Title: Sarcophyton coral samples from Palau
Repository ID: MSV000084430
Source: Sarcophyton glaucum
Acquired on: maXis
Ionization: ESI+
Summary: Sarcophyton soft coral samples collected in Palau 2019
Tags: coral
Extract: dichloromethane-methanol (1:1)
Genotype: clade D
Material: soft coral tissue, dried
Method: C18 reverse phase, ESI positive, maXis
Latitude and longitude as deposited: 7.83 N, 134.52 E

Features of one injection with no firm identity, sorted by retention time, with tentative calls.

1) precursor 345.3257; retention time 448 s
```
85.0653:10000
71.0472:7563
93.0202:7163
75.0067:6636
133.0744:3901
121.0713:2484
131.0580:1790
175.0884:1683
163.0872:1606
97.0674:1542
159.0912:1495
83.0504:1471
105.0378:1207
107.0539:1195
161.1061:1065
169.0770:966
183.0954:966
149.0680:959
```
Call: By mass alone: 85.0653 C5H9O+.

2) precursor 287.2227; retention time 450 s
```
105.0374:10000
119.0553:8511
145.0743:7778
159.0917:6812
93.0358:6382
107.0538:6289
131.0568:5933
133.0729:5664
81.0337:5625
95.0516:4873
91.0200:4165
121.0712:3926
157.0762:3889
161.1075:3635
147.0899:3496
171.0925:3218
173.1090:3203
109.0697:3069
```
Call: By mass alone: 161.1075 C10H13N2+, 157.0762 C10H9N2+, 81.0337 C5H5O+.

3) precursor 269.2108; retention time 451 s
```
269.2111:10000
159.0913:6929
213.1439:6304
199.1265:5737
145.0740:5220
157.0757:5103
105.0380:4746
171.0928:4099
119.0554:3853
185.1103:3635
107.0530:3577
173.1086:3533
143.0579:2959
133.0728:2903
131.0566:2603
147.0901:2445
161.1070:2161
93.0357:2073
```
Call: Not annotated.

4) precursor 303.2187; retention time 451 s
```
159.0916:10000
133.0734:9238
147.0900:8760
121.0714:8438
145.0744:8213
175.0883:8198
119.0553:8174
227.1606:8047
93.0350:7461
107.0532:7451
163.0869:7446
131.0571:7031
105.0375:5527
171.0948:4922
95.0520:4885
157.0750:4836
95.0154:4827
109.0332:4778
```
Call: No confident match or formula.

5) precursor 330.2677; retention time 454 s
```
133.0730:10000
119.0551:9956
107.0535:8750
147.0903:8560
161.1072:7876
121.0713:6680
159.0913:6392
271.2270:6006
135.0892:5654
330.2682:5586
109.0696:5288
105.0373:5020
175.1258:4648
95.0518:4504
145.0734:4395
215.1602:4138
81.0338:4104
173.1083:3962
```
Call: By mass alone: 81.0338 C5H5O+.

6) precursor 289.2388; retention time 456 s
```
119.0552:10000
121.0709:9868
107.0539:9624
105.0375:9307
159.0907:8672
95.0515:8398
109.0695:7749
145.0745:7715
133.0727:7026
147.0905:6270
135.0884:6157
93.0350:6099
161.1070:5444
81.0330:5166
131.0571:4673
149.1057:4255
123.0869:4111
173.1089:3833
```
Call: By mass alone: 161.1070 C10H13N2+.

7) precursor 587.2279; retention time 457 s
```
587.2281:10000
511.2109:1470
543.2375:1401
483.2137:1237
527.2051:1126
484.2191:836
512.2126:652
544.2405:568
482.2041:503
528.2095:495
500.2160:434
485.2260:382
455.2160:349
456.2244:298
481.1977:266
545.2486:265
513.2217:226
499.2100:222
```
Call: Losses from the precursor: CO2 to 543.2375, C2H4O2 to 527.2051. Candidate ion formulas, none certain: C26H39N2O11S+ (score 0.42, explains 83%).

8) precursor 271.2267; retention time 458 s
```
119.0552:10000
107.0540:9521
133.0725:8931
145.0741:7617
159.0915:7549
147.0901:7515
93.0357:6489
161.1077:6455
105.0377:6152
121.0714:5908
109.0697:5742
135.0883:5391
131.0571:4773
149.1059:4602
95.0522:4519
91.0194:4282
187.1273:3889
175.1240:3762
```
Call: No annotation.

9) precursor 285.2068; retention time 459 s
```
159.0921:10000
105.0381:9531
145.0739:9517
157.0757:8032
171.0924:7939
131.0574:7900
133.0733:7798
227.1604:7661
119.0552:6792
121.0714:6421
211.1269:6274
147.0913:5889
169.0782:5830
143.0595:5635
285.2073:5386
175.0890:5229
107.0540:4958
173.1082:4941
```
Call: By mass alone: 157.0757 C10H9N2+.

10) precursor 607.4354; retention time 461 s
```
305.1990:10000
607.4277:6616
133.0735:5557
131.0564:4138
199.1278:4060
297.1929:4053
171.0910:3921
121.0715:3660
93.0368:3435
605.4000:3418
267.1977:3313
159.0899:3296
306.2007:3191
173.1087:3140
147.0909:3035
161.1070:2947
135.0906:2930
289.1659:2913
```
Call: By mass alone: 161.1070 C10H13N2+.

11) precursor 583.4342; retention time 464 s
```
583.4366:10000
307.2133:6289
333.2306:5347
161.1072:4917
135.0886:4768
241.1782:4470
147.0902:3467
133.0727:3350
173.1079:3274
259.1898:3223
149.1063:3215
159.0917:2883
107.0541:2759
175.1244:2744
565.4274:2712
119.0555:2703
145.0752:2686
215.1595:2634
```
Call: By mass alone: 173.1079 C11H13N2+, 161.1072 C10H13N2+.

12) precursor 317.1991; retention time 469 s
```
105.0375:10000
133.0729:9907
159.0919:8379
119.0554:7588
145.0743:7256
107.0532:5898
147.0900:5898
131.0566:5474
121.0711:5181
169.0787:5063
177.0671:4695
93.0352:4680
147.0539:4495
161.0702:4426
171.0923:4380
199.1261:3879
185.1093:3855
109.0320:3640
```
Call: By mass alone: 171.0923 C11H11N2+.

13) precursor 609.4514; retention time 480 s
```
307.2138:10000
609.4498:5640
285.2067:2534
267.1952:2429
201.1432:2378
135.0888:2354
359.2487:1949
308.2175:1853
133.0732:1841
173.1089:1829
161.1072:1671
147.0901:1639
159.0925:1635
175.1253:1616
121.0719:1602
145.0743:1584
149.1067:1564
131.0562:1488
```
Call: By mass alone: 161.1072 C10H13N2+, 149.1067 C9H13N2+.

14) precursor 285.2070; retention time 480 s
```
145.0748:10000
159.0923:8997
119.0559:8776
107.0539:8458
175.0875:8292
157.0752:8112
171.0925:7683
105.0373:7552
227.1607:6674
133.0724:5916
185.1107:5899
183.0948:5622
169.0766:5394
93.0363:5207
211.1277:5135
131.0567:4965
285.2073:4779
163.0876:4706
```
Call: By mass alone: 169.0766 C11H9N2+.

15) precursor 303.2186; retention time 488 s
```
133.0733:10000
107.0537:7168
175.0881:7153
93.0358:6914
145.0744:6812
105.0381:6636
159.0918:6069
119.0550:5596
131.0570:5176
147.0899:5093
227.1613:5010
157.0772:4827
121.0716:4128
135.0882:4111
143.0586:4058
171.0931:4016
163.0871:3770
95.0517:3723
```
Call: Not annotated.

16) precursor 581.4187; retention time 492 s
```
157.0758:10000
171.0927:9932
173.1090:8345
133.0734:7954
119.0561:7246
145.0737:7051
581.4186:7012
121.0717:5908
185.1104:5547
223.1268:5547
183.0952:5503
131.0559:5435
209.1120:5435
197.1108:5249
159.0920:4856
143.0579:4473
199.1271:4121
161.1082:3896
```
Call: By mass alone: 157.0758 C10H9N2+.

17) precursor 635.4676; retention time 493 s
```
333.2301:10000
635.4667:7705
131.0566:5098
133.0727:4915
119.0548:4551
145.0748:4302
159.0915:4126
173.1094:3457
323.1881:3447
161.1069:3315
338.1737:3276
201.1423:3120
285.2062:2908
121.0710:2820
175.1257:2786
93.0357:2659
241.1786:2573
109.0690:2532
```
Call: By mass alone: 161.1069 C10H13N2+.

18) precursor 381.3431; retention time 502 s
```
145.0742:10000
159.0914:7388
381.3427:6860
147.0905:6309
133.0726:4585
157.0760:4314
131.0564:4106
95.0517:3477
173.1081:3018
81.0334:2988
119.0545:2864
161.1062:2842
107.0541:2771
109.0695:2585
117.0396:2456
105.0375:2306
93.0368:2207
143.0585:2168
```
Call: By mass alone: 157.0760 C10H9N2+, 81.0334 C5H5O+.

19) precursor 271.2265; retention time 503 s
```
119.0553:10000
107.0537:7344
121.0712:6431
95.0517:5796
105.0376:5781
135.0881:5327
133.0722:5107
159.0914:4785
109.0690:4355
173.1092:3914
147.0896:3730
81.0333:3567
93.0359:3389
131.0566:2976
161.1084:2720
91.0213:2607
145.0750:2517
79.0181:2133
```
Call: No confident match or formula.

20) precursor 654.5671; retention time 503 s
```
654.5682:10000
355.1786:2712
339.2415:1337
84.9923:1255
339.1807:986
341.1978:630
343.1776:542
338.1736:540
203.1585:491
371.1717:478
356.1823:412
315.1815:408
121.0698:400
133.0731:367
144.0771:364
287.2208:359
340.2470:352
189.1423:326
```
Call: By mass alone: 144.0771 C5H10N3O2+.

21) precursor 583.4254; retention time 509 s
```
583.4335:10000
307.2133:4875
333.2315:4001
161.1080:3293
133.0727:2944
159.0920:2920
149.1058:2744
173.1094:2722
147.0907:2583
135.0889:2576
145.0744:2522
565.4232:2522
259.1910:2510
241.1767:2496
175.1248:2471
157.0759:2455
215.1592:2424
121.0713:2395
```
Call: By mass alone: 157.0759 C10H9N2+.

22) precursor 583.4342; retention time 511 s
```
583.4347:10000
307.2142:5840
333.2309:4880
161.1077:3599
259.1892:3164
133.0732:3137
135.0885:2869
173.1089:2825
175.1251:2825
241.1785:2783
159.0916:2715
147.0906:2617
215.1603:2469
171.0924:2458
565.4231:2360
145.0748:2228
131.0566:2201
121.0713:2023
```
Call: Losses from the precursor: H2O to 565.4231. By mass alone: 161.1077 C10H13N2+.

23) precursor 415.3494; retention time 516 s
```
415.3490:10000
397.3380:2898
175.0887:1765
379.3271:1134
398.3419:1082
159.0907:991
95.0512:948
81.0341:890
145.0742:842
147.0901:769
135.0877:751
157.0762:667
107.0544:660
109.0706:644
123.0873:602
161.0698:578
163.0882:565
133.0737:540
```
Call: Losses from the precursor: H2O to 397.3380, 2 H2O to 379.3271. By mass alone: 157.0762 C10H9N2+.

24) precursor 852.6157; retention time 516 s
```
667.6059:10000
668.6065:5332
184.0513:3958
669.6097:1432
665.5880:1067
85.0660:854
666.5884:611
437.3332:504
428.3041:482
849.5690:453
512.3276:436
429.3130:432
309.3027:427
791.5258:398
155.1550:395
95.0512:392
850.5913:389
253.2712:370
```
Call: Tentative composition C48H87NO9P+.

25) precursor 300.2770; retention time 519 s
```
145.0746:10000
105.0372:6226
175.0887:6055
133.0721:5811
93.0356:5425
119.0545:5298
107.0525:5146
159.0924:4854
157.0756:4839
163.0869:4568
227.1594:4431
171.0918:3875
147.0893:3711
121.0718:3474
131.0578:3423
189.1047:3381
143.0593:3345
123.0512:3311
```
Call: Unknown.
